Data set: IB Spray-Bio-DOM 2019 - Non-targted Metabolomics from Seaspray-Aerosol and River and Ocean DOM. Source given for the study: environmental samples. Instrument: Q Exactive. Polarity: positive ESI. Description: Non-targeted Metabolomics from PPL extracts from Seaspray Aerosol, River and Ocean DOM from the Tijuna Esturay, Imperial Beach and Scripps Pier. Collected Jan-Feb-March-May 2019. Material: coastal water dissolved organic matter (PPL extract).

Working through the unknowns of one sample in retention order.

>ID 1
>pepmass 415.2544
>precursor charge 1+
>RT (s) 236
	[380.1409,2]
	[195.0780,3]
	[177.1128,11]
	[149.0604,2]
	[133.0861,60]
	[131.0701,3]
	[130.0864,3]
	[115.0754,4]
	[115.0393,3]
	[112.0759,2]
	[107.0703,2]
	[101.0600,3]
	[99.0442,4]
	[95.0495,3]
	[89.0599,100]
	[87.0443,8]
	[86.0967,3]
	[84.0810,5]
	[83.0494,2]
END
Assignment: Tentatively Nonaethylene glycol, OCCOCCOCCOCCOCCOCCOCCOCCOCCO (C18H38O10, [M+H]+).
Chance of each structure for C18H38O10 [M+H]+: Nonaethylene glycol, OCCOCCOCCOCCOCCOCCOCCOCCOCCO: 0.64; something else: 0.36
Peak assignments: 87.0443 = C4H7O2+; 89.0599 = C4H9O2+; 99.0442 = C5H7O2+; 177.1128 = C8H17O4+

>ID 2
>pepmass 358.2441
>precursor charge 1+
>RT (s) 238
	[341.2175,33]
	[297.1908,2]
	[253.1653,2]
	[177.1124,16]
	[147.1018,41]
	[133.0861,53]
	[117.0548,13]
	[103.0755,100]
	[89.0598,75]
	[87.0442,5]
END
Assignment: [M+NH4]+ of C15H32O8, probably COCCOCCOCCOCCOCCOCCOCCO.
Chance of each structure for C15H32O8 [M+NH4]+: COCCOCCOCCOCCOCCOCCOCCO: 0.76; something else: 0.24
Peak assignments: 87.0442 = C4H7O2+; 89.0598 = C4H9O2+; 103.0755 = C5H11O2+; 117.0548 = C5H9O3+; 147.1018 = C7H15O3+; 177.1124 = C8H17O4+; 341.2175 = C15H33O8+ (loss of NH3)

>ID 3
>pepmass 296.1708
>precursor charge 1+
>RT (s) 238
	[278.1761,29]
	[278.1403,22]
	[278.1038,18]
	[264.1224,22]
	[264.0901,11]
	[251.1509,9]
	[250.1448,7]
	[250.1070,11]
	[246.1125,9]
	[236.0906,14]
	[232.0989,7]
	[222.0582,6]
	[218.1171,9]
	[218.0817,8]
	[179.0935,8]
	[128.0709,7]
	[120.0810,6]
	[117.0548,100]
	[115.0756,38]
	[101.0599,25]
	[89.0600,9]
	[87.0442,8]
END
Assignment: C12H26NO7+; most likely C12H22O7 as [M+NH4]+. No structure assigned.
Peak assignments: 87.0442 = C4H7O2+; 89.0600 = C4H9O2+; 101.0599 = C5H9O2+; 115.0756 = C6H11O2+; 117.0548 = C5H9O3+

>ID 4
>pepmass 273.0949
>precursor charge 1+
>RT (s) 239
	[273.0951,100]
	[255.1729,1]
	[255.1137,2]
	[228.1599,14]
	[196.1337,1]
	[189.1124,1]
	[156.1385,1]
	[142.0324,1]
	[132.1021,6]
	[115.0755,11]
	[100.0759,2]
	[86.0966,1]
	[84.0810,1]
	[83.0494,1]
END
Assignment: Tentative composition C10H18NaO7+. This ion alone may not settle the call.

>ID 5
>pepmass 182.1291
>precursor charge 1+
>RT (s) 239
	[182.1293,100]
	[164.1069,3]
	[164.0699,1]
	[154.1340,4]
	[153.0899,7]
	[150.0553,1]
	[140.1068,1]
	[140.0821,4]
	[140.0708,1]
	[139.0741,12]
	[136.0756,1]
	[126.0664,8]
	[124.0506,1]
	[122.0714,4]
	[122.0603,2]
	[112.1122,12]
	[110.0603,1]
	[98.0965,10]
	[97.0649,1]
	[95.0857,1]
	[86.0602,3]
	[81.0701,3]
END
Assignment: C9H16N3O+; most likely C9H15N3O as [M+H]+. No structure assigned.
Peak assignments: 81.0701 = C6H9+; 86.0602 = C4H8NO+ (loss of C5H8N2); 95.0857 = C7H11+ (loss of C2H5N3O); 97.0649 = C6H9O+ (loss of C3H7N3); 98.0965 = C6H12N+ (loss of C3H4N2O); 110.0603 = C6H8NO+ (loss of C3H8N2); 112.1122 = C7H14N+ (loss of C2H2N2O); 122.0603 = C7H8NO+ (loss of C2H8N2); 122.0714 = C6H8N3+ (loss of C3H8O); 124.0506 = C5H6N3O+ (loss of C4H10); 126.0664 = C5H8N3O+ (loss of C4H8); 136.0756 = C8H10NO+ (loss of CH6N2); 139.0741 = C6H9N3O+•; 140.0821 = C6H10N3O+ (loss of C3H6); 140.1068 = C8H14NO+ (loss of CH2N2); 153.0899 = C7H11N3O+•; 154.1340 = C8H16N3+ (loss of CO); 182.1293 = C9H16N3O+ (precursor)

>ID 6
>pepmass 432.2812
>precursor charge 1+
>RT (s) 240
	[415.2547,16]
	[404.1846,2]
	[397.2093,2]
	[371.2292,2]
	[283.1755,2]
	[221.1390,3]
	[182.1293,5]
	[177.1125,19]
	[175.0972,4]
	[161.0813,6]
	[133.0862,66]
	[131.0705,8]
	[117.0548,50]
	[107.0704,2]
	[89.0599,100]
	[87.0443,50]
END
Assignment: Tentatively Nonaethylene glycol, OCCOCCOCCOCCOCCOCCOCCOCCOCCO (C18H38O10, [M+NH4]+).
Chance of each structure for C18H38O10 [M+NH4]+: Nonaethylene glycol, OCCOCCOCCOCCOCCOCCOCCOCCOCCO: 0.70; something else: 0.30
Peak assignments: 87.0443 = C4H7O2+; 89.0599 = C4H9O2+; 117.0548 = C5H9O3+; 131.0705 = C6H11O3+; 161.0813 = C7H13O4+; 177.1125 = C8H17O4+; 415.2547 = C18H39O10+ (loss of NH3)

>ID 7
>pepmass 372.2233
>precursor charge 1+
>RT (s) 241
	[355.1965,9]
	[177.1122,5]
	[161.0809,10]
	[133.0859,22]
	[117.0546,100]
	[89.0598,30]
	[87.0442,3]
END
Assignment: [M+NH4]+ of C15H30O9, probably COC(=O)COCCOCCOCCOCCOCCOCCO. Likely class: Carboxylic acids and derivatives.
Chance of each structure for C15H30O9 [M+NH4]+: COC(=O)COCCOCCOCCOCCOCCOCCO: 0.73; O=C(O)CCOCCOCCOCCOCCOCCOCCO: 0.05; something else: 0.22
Peak assignments: 89.0598 = C4H9O2+; 117.0546 = C5H9O3+; 161.0809 = C7H13O4+; 177.1122 = C8H17O4+; 355.1965 = C15H31O9+ (loss of NH3)

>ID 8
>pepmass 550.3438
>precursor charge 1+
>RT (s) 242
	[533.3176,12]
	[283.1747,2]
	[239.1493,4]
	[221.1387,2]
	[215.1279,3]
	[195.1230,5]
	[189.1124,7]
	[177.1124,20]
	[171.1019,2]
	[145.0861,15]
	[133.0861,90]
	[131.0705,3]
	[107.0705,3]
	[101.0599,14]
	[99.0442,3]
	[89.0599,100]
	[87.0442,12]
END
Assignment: [M+NH4]+ of C23H48O13; a weak lead is OCCOCCOCCOCC(COCCOCCO)(COCCOCCO)COCCOCCO or something close to it.
Peak assignments: 87.0442 = C4H7O2+; 89.0599 = C4H9O2+; 101.0599 = C5H9O2+; 145.0861 = C7H13O3+; 177.1124 = C8H17O4+; 189.1124 = C9H17O4+; 195.1230 = C8H19O5+; 239.1493 = C10H23O6+; 533.3176 = C23H49O13+ (loss of NH3)

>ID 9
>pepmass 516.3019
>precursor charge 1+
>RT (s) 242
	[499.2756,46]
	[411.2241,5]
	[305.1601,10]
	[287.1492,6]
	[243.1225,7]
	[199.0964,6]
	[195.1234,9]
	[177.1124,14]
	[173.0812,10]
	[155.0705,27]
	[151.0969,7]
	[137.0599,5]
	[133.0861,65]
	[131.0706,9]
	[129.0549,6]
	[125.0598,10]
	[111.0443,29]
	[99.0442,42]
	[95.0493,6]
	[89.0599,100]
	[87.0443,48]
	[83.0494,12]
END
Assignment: Tentative composition C22H46NO12+.
Chance of each structure for C22H42O12 [M+NH4]+: OCCOCCOCCOCCOC1COC2C(OCCOCCOCCOCCO)COC12: 0.28; O=C(CCCCC(=O)OCCOCCOCCOCCO)OCCOCCOCCOCCO: 0.06; OCCOCCOCCOCCOCCOC1COC2C(OCCOCCOCCO)COC12 (in silico): 0.03; something else: 0.63
Peak assignments: 83.0494 = C5H7O+; 87.0443 = C4H7O2+; 89.0599 = C4H9O2+; 95.0493 = C6H7O+; 99.0442 = C5H7O2+; 111.0443 = C6H7O2+; 125.0598 = C7H9O2+; 129.0549 = C6H9O3+; 131.0706 = C6H11O3+; 137.0599 = C8H9O2+; 151.0969 = C6H15O4+; 155.0705 = C8H11O3+; 173.0812 = C8H13O4+; 177.1124 = C8H17O4+; 195.1234 = C8H19O5+; 199.0964 = C10H15O4+; 243.1225 = C12H19O5+; 411.2241 = C18H35O10+; 499.2756 = C22H43O12+ (loss of NH3)

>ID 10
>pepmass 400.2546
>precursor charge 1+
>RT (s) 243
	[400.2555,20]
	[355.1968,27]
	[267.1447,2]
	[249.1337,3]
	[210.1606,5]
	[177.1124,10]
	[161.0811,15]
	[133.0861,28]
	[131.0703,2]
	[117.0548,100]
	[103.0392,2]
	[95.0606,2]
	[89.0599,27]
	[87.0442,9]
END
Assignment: C17H38NO9+; most likely C17H34O9 as [M+NH4]+. No structure assigned.
Chance of each structure for C17H34O9 [M+NH4]+: CCOCCOCCOCCOCCOCCOCCOCC(=O)OC: 0.50; CCOC(=O)CCOCCOCCOCCOCCOCCOCCO: 0.14; something else: 0.36
Peak assignments: 87.0442 = C4H7O2+; 89.0599 = C4H9O2+; 117.0548 = C5H9O3+; 161.0811 = C7H13O4+; 177.1124 = C8H17O4+; 355.1968 = C15H31O9+ (loss of C2H7N); 400.2555 = C17H38NO9+ (precursor)

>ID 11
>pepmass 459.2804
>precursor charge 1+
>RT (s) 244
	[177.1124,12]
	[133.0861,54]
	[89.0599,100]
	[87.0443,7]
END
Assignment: [M+H]+ of C20H42O11, probably decaethylene glycol, OCCOCCOCCOCCOCCOCCOCCOCCOCCOCCO.
Chance of each structure for C20H42O11 [M+H]+: decaethylene glycol, OCCOCCOCCOCCOCCOCCOCCOCCOCCOCCO: 0.80; something else: 0.20
Peak assignments: 87.0443 = C4H7O2+; 89.0599 = C4H9O2+; 177.1124 = C8H17O4+

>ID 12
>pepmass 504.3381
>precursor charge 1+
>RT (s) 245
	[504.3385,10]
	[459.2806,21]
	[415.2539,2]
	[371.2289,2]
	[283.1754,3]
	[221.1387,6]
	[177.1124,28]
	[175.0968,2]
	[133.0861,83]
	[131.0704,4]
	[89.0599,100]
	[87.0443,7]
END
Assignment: Tentatively CCOCCOCCOCCOCCOCCOCCOCCOCCOCCOCCO (C22H46O11, [M+NH4]+).
Chance of each structure for C22H46O11 [M+NH4]+: CCOCCOCCOCCOCCOCCOCCOCCOCCOCCOCCO: 0.64; OCCOCCOCCOCCOCCCCOCCOCCOCCOCCOCCO: 0.03; something else: 0.33
Peak assignments: 87.0443 = C4H7O2+; 89.0599 = C4H9O2+; 131.0704 = C6H11O3+; 177.1124 = C8H17O4+; 221.1387 = C10H21O5+; 459.2806 = C20H43O11+ (loss of C2H7N); 504.3385 = C22H50NO11+ (precursor)

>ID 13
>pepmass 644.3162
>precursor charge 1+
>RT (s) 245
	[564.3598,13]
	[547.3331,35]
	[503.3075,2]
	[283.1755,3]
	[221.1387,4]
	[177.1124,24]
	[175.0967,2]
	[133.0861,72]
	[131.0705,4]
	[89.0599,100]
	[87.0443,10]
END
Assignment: Tentatively O=S(=O)(O)OCCOCCOCCOCCOCCOCCOCCOCCOCCOCCOCCOCCO (C24H50O16S, [M+NH4]+).
Chance of each structure for C24H50O16S [M+NH4]+: O=S(=O)(O)OCCOCCOCCOCCOCCOCCOCCOCCOCCOCCOCCOCCO: 0.64; something else: 0.36
Peak assignments: 87.0443 = C4H7O2+; 89.0599 = C4H9O2+; 131.0705 = C6H11O3+; 177.1124 = C8H17O4+; 221.1387 = C10H21O5+; 547.3331 = C24H51O13+ (loss of H3NO3S)

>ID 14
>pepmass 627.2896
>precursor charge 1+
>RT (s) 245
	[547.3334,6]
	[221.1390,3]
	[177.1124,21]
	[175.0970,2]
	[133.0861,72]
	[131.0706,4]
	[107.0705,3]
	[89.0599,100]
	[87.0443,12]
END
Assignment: Tentatively O=S(=O)(O)OCCOCCOCCOCCOCCOCCOCCOCCOCCOCCOCCOCCO (C24H50O16S, [M+H]+).
Chance of each structure for C24H50O16S [M+H]+: O=S(=O)(O)OCCOCCOCCOCCOCCOCCOCCOCCOCCOCCOCCOCCO: 0.64; something else: 0.36
Peak assignments: 87.0443 = C4H7O2+; 89.0599 = C4H9O2+; 177.1124 = C8H17O4+; 547.3334 = C24H51O13+ (loss of SO3)

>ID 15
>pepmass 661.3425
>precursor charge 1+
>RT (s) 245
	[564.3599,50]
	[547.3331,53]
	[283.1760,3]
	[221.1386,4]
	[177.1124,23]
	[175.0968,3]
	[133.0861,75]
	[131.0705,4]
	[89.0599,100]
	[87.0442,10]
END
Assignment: Tentative composition C24H57N2O16S+. This ion alone may not settle the call.
Peak assignments: 87.0442 = C4H7O2+; 89.0599 = C4H9O2+; 131.0705 = C6H11O3+; 177.1124 = C8H17O4+; 221.1386 = C10H21O5+

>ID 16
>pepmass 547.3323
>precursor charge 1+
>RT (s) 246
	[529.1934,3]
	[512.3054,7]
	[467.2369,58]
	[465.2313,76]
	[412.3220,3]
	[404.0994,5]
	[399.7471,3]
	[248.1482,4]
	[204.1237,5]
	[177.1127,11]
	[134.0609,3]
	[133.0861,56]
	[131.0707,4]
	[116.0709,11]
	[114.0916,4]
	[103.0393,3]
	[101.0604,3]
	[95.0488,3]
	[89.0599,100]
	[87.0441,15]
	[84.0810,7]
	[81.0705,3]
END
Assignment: [M+H]+ of C24H50O13, probably dodecaethylene glycol, OCCOCCOCCOCCOCCOCCOCCOCCOCCOCCOCCOCCO.
Chance of each structure for C24H50O13 [M+H]+: dodecaethylene glycol, OCCOCCOCCOCCOCCOCCOCCOCCOCCOCCOCCOCCO: 0.85; something else: 0.15
Peak assignments: 87.0441 = C4H7O2+; 89.0599 = C4H9O2+; 177.1127 = C8H17O4+

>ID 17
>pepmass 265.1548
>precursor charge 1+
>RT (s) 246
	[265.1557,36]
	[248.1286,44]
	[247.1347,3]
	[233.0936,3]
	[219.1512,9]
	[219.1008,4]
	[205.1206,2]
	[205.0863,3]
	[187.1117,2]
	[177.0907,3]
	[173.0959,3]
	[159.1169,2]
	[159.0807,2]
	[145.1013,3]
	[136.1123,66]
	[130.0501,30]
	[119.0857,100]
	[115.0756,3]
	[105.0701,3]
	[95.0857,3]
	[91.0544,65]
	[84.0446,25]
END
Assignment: [M+H]+ of C14H20N2O3; a weak lead is 2-amino-5-oxo-5-(1-phenylpropan-2-ylamino)pentanoic acid, CC(Cc1ccccc1)NC(=O)CCC(N)C(=O)O or something close to it. Likely class: Carboxylic acids and derivatives.
Chance of each structure for C14H20N2O3 [M+H]+: 2-amino-5-oxo-5-(1-phenylpropan-2-ylamino)pentanoic acid, CC(Cc1ccccc1)NC(=O)CCC(N)C(=O)O: 0.37; something else: 0.63
Peak assignments: 84.0446 = C4H6NO+; 91.0544 = C7H7+; 119.0857 = C9H11+; 130.0501 = C5H8NO3+; 136.1123 = C9H14N+; 248.1286 = C14H18NO3+ (loss of NH3); 265.1557 = C14H21N2O3+ (precursor)

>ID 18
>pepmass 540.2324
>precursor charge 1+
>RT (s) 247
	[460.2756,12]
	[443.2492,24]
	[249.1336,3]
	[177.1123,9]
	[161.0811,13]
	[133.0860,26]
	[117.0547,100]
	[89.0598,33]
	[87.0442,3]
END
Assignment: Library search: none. Formula candidates: C19H42NO14S+ 0.09. Mass differences fit SO3 to 460.2756. By mass alone: 161.0811 C7H13O4+, 117.0547 C5H9O3+, 89.0598 C4H9O2+. Possible markers: 89.0598 (polyethylene glycol unit).

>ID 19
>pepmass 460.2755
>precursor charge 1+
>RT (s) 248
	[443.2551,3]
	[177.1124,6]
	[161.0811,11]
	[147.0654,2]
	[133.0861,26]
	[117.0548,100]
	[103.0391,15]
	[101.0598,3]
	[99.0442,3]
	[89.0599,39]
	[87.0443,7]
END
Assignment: [M+NH4]+ of C19H38O11, probably COC(=O)COCCOCCOCCOCCOCCOCCOCCOCCO.
Chance of each structure for C19H38O11 [M+NH4]+: COC(=O)COCCOCCOCCOCCOCCOCCOCCOCCO: 0.74; O=C(O)CCOCCOCCOCCOCCOCCOCCOCCOCCO: 0.05; something else: 0.21
Peak assignments: 87.0443 = C4H7O2+; 89.0599 = C4H9O2+; 103.0391 = C4H7O3+; 117.0548 = C5H9O3+; 161.0811 = C7H13O4+; 177.1124 = C8H17O4+

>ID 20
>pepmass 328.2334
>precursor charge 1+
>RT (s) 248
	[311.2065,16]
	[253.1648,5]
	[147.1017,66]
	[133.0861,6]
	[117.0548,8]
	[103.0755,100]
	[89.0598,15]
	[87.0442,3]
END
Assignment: [M+NH4]+ of C14H30O7; a weak lead is COCCOCCOCCOCCOCCOCCOC or something close to it.
Chance of each structure for C14H30O7 [M+NH4]+: COCCOCCOCCOCCOCCOCCOC: 0.32; COCCOCCOCCOCCCOCCOCCO: 0.06; OCCOCCOCCCOCCCOCCOCCO: 0.05; something else: 0.57
Peak assignments: 89.0598 = C4H9O2+; 103.0755 = C5H11O2+; 117.0548 = C5H9O3+; 147.1017 = C7H15O3+; 253.1648 = C11H25O6+ (loss of C3H9NO); 311.2065 = C14H31O7+ (loss of NH3)

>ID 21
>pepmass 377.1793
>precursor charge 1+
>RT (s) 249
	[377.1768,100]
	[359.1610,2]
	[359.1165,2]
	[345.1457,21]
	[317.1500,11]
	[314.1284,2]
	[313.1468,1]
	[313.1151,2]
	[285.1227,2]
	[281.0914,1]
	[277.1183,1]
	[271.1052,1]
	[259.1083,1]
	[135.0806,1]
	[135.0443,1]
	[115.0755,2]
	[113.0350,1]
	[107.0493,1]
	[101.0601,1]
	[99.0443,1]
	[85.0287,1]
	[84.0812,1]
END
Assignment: Tentative composition C15H30NaO9+. This ion alone may not settle the call.

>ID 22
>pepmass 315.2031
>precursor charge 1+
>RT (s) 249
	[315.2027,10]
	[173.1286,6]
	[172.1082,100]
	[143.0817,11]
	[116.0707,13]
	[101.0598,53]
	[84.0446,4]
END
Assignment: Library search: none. Formula candidates: C14H27N4O4+ 0.76. If right, neutral C14H26N4O4, [M+H]+. Assuming C14H27N4O4+: fragment formulas: 173.1286 C8H17N2O2+, 172.1082 C7H14N3O2+, 143.0817 C6H11N2O2+, 116.0707 C5H10NO2+, 101.0598 C5H9O2+.
